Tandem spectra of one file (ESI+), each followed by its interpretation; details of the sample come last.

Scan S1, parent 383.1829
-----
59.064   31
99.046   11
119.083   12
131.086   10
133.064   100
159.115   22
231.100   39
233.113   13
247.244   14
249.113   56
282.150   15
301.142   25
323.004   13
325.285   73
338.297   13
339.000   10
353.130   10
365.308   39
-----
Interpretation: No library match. No confident formula. Low-mass fragments fit 131.086 C10H11+. RT 1.3 min.

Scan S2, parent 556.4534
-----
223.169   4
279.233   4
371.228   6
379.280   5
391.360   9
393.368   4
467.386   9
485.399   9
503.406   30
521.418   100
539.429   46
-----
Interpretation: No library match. No confident formula. Mass differences fit NH3 to 539.429, H2O + NH3 to 521.418. RT 1.3 min.

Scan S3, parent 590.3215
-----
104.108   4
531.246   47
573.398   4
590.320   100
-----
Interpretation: Probably LPC 22:6, C30H50NO7P, as [M+Na]+. RT 1.3 min.
Assigned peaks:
  104.108: C5H14NO+
  531.246: C27H41NaO7P+
  590.320: C30H50NNaO7P+ (precursor)

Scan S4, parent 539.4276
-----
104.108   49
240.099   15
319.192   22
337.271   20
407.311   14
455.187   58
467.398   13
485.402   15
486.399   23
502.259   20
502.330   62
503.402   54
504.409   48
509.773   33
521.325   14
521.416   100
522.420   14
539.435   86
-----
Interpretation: Ion formula probably C32H59O6+. This scan alone may not settle the call. RT 1.3 min.

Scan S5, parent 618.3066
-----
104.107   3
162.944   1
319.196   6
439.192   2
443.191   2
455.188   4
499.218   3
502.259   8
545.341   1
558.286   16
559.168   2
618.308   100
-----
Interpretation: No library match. No confident formula. Mass differences fit C2H4O2 to 558.286. Low-mass fragments fit 104.107 C5H14NO+. Often a marker: 104.107 (choline); isomers are possible. RT 1.3 min.

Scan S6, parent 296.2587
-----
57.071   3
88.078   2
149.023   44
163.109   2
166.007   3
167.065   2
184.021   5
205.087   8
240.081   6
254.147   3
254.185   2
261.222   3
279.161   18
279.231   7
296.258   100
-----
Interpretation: Ion formula probably C18H34NO2+. The call may need more than this one scan. RT 1.4 min.

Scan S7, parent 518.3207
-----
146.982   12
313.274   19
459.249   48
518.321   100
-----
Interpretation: A weak lead: LPC 16:0, C24H50NO7P, [M+Na]+. RT 1.5 min.
Assigned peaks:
  146.982: C2H5NaO4P+
  313.274: C19H37O3+
  459.249: C21H41NaO7P+
  518.321: C24H50NNaO7P+ (precursor)

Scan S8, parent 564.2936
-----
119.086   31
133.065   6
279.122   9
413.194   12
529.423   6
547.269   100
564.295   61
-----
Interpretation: Ion formula probably C33H42NO7+. RT 1.5 min.
Assigned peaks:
  119.086: C9H11+
  133.065: C9H9O+
  279.122: C15H19O5+
  413.194: C24H29O6+
  547.269: C33H39O7+
  564.295: C33H42NO7+ (precursor)

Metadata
Run type: pooled QC
Method: positive mode
Dataset: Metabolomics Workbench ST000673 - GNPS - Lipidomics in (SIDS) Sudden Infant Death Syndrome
